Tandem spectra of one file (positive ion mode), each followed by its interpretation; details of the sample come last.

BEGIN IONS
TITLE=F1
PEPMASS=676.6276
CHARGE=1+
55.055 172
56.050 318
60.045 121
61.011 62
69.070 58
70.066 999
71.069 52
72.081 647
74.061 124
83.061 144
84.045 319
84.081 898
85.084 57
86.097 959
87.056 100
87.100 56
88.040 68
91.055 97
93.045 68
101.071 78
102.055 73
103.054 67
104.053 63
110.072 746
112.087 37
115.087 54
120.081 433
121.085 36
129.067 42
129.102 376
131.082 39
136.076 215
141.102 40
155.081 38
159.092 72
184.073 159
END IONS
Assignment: Fragments with one fitting formula: 159.092 C10H11N2+, 120.081 C8H10N+, 115.087 C5H11N2O+, 103.054 C8H7+, 102.055 C4H8NO2+, 101.071 C4H9N2O+, 93.045 C5H5N2+, 91.055 C7H7+, 88.040 C3H6NO2+, 87.056 C3H7N2O+, 86.097 C5H12N+, 84.081 C5H10N+, 84.045 C4H6NO+, 83.061 C4H7N2+, 74.061 C3H8NO+, 72.081 C4H10N+, 70.066 C4H8N+, 69.070 C5H9+, 60.045 C2H6NO+, 56.050 C3H6N+, 55.055 C4H7+. Often a marker: 120.081 (phenylalanine immonium), 84.081 (lysine or pipecolate immonium), 84.045 (glutamate or glutamine fragment); isomers are possible. No formula scored well. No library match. Elutes at 5.9 min.

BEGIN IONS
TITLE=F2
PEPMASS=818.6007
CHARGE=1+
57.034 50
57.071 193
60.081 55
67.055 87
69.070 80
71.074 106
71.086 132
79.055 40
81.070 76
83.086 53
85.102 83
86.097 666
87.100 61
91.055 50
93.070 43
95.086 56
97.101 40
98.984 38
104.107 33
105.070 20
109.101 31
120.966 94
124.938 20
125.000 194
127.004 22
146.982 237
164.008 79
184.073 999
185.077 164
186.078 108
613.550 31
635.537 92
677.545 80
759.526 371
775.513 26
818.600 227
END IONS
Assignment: Fragments with one fitting formula: 95.086 C7H11+, 91.055 C7H7+, 86.097 C5H12N+, 85.102 C6H13+, 83.086 C6H11+, 81.070 C6H9+, 71.086 C5H11+, 69.070 C5H9+, 67.055 C5H7+, 60.081 C3H10N+, 57.071 C4H9+. No formula scored well. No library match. Elutes at 5.6 min.

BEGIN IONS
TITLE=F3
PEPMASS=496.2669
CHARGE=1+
55.055 138 C4H7+
57.034 61 C3H5O+
57.071 53 C4H9+
60.045 97 C2H6NO+
60.081 30
67.055 110 C5H7+
69.070 203 C5H9+
70.029 25
70.066 26
71.086 33
79.055 71 C6H7+
81.070 156 C6H9+
83.086 157 C6H11+
86.097 132 C5H12N+
88.040 607 C3H6NO2+
93.070 49 C7H9+
95.086 139 C7H11+
97.101 72 C7H13+
98.984 253 H4O4P+
104.107 164 C5H14NO+
106.050 233 C3H8NO3+
107.086 43 C8H11+
109.102 36
111.081 33
121.101 83 C9H13+
123.117 29
125.000 82 C2H6O4P+
135.116 54 C10H15+
155.010 195 C3H8O5P+
173.021 41 C3H10O6P+
184.073 307 C5H15NO4P+
219.211 36
237.221 113 C16H29O+
311.258 999 C19H35O3+
324.254 77 C19H34NO3+
391.223 121 C19H36O6P+
END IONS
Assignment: Likely formula C22H42NO9P ([M+H]+, ion C22H43NO9P+). Elutes at 5.8 min.

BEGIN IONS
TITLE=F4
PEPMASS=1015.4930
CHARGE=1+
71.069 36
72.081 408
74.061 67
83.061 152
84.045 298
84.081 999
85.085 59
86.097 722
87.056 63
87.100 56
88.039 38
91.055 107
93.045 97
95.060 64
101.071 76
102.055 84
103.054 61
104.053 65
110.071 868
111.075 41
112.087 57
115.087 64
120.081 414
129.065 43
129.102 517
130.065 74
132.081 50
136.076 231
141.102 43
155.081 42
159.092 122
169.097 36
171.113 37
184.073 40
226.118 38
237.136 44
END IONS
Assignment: Fragments with one fitting formula: 159.092 C10H11N2+, 132.081 C9H10N+, 130.065 C9H8N+, 120.081 C8H10N+, 115.087 C5H11N2O+, 112.087 C5H10N3+, 110.071 C5H8N3+, 103.054 C8H7+, 102.055 C4H8NO2+, 101.071 C4H9N2O+, 95.060 C5H7N2+, 93.045 C5H5N2+, 91.055 C7H7+, 87.056 C3H7N2O+, 86.097 C5H12N+, 84.081 C5H10N+, 84.045 C4H6NO+, 83.061 C4H7N2+, 74.061 C3H8NO+, 72.081 C4H10N+. Often a marker: 120.081 (phenylalanine immonium), 110.071 (histidine immonium), 84.081 (lysine or pipecolate immonium); isomers are possible. No formula scored well. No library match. Elutes at 5.8 min.

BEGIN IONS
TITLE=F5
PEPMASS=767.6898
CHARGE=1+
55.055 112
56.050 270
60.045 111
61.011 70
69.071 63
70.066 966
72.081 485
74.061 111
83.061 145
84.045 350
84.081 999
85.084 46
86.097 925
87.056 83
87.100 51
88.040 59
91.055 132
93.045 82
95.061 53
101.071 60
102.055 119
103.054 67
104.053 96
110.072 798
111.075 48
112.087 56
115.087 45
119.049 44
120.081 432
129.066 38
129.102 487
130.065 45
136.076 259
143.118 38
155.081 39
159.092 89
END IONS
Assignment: Fragments with one fitting formula: 159.092 C10H11N2+, 120.081 C8H10N+, 103.054 C8H7+, 102.055 C4H8NO2+, 101.071 C4H9N2O+, 95.061 C5H7N2+, 93.045 C5H5N2+, 91.055 C7H7+, 88.040 C3H6NO2+, 87.056 C3H7N2O+, 86.097 C5H12N+, 84.081 C5H10N+, 84.045 C4H6NO+, 83.061 C4H7N2+, 74.061 C3H8NO+, 72.081 C4H10N+, 70.066 C4H8N+, 69.071 C5H9+, 60.045 C2H6NO+, 56.050 C3H6N+, 55.055 C4H7+. Often a marker: 120.081 (phenylalanine immonium), 86.097 (leucine or isoleucine immonium), 84.081 (lysine or pipecolate immonium); isomers are possible. No formula scored well. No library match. Elutes at 5.9 min.

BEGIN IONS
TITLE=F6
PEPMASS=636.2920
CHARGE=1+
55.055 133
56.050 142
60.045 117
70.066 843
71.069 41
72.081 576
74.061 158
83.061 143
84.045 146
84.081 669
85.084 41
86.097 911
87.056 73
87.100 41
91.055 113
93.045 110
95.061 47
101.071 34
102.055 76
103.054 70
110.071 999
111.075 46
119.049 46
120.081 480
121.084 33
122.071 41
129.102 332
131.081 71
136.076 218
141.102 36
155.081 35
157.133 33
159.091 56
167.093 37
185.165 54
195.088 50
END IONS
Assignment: Fragments with one fitting formula: 159.091 C10H11N2+, 131.081 C5H11N2O2+, 120.081 C8H10N+, 110.071 C5H8N3+, 103.054 C8H7+, 102.055 C4H8NO2+, 93.045 C5H5N2+, 91.055 C7H7+, 87.056 C3H7N2O+, 86.097 C5H12N+, 84.081 C5H10N+, 84.045 C4H6NO+, 83.061 C4H7N2+, 74.061 C3H8NO+, 72.081 C4H10N+, 70.066 C4H8N+, 60.045 C2H6NO+, 56.050 C3H6N+, 55.055 C4H7+. Often a marker: 120.081 (phenylalanine immonium), 110.071 (histidine immonium), 86.097 (leucine or isoleucine immonium); isomers are possible. No formula scored well. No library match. Elutes at 5.9 min.

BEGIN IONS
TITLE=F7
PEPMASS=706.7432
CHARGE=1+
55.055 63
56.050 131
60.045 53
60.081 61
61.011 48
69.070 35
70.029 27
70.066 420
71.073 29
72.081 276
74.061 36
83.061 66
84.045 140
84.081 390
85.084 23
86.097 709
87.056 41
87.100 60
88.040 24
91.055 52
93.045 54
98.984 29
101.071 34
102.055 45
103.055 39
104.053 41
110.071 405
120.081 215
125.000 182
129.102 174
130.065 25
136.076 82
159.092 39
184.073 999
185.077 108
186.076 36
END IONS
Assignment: Fragments with one fitting formula: 120.081 C8H10N+, 110.071 C5H8N3+, 93.045 C5H5N2+, 91.055 C7H7+, 86.097 C5H12N+, 84.081 C5H10N+, 84.045 C4H6NO+, 83.061 C4H7N2+, 72.081 C4H10N+, 70.066 C4H8N+, 60.081 C3H10N+, 60.045 C2H6NO+, 56.050 C3H6N+, 55.055 C4H7+. Often a marker: 120.081 (phenylalanine immonium), 110.071 (histidine immonium), 84.081 (lysine or pipecolate immonium); isomers are possible. No formula scored well. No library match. Elutes at 5.8 min.

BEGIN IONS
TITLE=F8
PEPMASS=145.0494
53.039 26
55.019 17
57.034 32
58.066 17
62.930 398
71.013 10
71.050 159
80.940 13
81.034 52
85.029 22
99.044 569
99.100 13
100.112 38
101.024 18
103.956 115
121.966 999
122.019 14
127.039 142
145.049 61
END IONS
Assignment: Composition C6H9O4+; not identified further. Much of the strong signal is not assigned to this ion. Elutes at 5.8 min.

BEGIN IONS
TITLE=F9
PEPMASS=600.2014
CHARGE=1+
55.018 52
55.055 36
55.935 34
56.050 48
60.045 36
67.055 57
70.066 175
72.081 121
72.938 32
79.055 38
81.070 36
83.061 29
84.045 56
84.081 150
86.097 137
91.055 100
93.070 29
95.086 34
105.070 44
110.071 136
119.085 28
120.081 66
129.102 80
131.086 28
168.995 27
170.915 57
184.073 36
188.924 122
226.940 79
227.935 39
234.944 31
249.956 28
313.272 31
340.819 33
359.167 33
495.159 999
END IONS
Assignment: Fragments with one fitting formula: 120.081 C8H10N+, 110.071 C5H8N3+, 91.055 C7H7+, 86.097 C5H12N+, 84.081 C5H10N+, 84.045 C4H6NO+, 72.081 C4H10N+, 70.066 C4H8N+, 67.055 C5H7+, 55.018 C3H3O+. Often a marker: 84.081 (lysine or pipecolate immonium), 70.066 (proline immonium); isomers are possible. No formula scored well. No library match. Elutes at 5.9 min.

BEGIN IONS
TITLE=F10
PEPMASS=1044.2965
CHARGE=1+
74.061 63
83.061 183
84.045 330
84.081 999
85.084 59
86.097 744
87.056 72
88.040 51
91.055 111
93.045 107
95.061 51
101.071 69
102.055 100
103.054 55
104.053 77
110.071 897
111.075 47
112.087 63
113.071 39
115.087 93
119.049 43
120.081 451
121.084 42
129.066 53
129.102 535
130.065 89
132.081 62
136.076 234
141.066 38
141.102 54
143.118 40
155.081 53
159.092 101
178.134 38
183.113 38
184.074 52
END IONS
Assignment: Fragments with one fitting formula: 159.092 C10H11N2+, 132.081 C9H10N+, 130.065 C9H8N+, 129.066 C5H9N2O2+, 120.081 C8H10N+, 115.087 C5H11N2O+, 112.087 C5H10N3+, 110.071 C5H8N3+, 103.054 C8H7+, 102.055 C4H8NO2+, 101.071 C4H9N2O+, 95.061 C5H7N2+, 93.045 C5H5N2+, 91.055 C7H7+, 88.040 C3H6NO2+, 87.056 C3H7N2O+, 86.097 C5H12N+, 84.081 C5H10N+, 84.045 C4H6NO+, 83.061 C4H7N2+, 74.061 C3H8NO+. Often a marker: 120.081 (phenylalanine immonium), 110.071 (histidine immonium), 84.081 (lysine or pipecolate immonium); isomers are possible. No formula scored well. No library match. Elutes at 5.9 min.

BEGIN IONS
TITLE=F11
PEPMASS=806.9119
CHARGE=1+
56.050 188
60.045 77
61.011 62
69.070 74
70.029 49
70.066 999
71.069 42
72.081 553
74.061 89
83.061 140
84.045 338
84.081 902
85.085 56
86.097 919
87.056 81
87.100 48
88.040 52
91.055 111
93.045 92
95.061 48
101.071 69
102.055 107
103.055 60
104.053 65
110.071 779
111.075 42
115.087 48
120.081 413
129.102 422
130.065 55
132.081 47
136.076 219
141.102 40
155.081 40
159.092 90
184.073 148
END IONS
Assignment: Fragments with one fitting formula: 159.092 C10H11N2+, 130.065 C9H8N+, 120.081 C8H10N+, 110.071 C5H8N3+, 103.055 C8H7+, 102.055 C4H8NO2+, 101.071 C4H9N2O+, 93.045 C5H5N2+, 91.055 C7H7+, 88.040 C3H6NO2+, 87.056 C3H7N2O+, 86.097 C5H12N+, 84.081 C5H10N+, 84.045 C4H6NO+, 83.061 C4H7N2+, 74.061 C3H8NO+, 72.081 C4H10N+, 70.066 C4H8N+, 69.070 C5H9+, 60.045 C2H6NO+, 56.050 C3H6N+. Often a marker: 120.081 (phenylalanine immonium), 110.071 (histidine immonium), 84.081 (lysine or pipecolate immonium); isomers are possible. No formula scored well. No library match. Elutes at 5.9 min.

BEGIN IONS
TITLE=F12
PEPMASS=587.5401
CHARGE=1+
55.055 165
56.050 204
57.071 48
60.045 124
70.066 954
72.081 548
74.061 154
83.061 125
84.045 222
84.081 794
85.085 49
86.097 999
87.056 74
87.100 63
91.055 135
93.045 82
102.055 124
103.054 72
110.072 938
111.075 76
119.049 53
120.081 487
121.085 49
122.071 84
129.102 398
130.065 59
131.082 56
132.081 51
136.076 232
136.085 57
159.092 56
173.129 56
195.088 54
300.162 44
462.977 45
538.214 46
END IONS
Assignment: Fragments with one fitting formula: 159.092 C10H11N2+, 132.081 C9H10N+, 131.082 C5H11N2O2+, 130.065 C9H8N+, 122.071 C6H8N3+, 120.081 C8H10N+, 103.054 C8H7+, 102.055 C4H8NO2+, 93.045 C5H5N2+, 91.055 C7H7+, 87.056 C3H7N2O+, 86.097 C5H12N+, 84.081 C5H10N+, 84.045 C4H6NO+, 83.061 C4H7N2+, 74.061 C3H8NO+, 72.081 C4H10N+, 70.066 C4H8N+, 60.045 C2H6NO+, 56.050 C3H6N+, 55.055 C4H7+. Often a marker: 120.081 (phenylalanine immonium), 84.081 (lysine or pipecolate immonium), 84.045 (glutamate or glutamine fragment); isomers are possible. No formula scored well. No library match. Elutes at 5.8 min.

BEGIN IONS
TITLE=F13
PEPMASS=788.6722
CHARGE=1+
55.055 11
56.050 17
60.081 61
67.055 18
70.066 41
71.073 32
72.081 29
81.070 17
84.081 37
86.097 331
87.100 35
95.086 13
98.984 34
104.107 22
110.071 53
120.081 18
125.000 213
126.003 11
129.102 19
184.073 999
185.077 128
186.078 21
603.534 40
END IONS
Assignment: Fragments with one fitting formula: 110.071 C5H8N3+, 86.097 C5H12N+, 60.081 C3H10N+. No formula scored well. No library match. Elutes at 5.7 min.

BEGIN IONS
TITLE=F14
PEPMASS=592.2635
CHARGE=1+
55.055 91 C4H7+
57.070 40
67.055 263 C5H7+
69.070 66 C5H9+
79.055 184 C6H7+
81.070 133 C6H9+
86.097 93 C5H12N+
91.055 188 C7H7+
93.070 166 C7H9+
95.049 40 C6H7O+
95.086 136 C7H11+
104.107 47 C5H14NO+
105.070 108 C8H9+
107.086 61 C8H11+
110.022 71 C3H5NNaO2+
117.070 83 C9H9+
119.086 63 C9H11+
120.966 322
124.938 68
125.000 46
131.085 108 C10H11+
143.086 39
161.993 36
176.992 49 C3H7NaO5P+
184.073 178
189.988 36
195.003 88 C3H9NaO6P+
207.998 773 C3H8NNaO6P+
385.274 102
407.252 41
425.266 102
465.235 49
487.221 332
505.232 999
574.251 50
592.263 899 C28H44NNaO9P+ (precursor)
END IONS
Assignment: Composition C28H44NNaO9P+; not identified further. Class: Glycerophospholipids. Elutes at 5.6 min.

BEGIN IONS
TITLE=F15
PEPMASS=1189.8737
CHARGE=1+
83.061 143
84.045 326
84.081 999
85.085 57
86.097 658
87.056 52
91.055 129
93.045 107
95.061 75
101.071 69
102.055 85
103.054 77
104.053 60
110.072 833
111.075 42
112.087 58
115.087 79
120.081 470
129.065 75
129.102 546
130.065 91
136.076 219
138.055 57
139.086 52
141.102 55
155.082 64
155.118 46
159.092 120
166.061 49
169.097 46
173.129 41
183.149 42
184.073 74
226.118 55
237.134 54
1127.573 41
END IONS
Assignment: Fragments with one fitting formula: 159.092 C10H11N2+, 130.065 C9H8N+, 129.065 C5H9N2O2+, 120.081 C8H10N+, 115.087 C5H11N2O+, 112.087 C5H10N3+, 103.054 C8H7+, 102.055 C4H8NO2+, 101.071 C4H9N2O+, 95.061 C5H7N2+, 93.045 C5H5N2+, 91.055 C7H7+, 87.056 C3H7N2O+, 86.097 C5H12N+, 84.081 C5H10N+, 84.045 C4H6NO+, 83.061 C4H7N2+. Often a marker: 120.081 (phenylalanine immonium), 84.081 (lysine or pipecolate immonium), 84.045 (glutamate or glutamine fragment); isomers are possible. No formula scored well. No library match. Elutes at 5.9 min.

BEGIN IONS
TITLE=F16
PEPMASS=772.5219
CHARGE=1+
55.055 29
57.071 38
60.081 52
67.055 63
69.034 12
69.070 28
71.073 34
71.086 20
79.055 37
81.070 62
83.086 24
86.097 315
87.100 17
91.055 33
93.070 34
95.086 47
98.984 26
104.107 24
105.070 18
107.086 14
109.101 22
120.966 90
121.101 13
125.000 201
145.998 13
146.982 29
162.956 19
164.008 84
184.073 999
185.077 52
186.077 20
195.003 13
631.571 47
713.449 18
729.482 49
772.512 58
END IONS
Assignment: Fragments with one fitting formula: 86.097 C5H12N+, 81.070 C6H9+, 67.055 C5H7+, 60.081 C3H10N+. No formula scored well. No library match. Elutes at 5.6 min.

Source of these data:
Species: Golden Syrian hamster
Instrument: Q Exactive Plus
Preparation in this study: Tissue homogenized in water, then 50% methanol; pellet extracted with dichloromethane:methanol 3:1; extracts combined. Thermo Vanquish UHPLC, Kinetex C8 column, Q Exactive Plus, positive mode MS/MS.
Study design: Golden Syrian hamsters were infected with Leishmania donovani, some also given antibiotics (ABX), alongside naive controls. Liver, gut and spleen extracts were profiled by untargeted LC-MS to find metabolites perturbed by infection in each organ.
Run details: method: C8 column, positive mode, Q Exactive Plus; material: spleen; health: infected with Leishmania donovani; treatment: no antibiotics
Dataset: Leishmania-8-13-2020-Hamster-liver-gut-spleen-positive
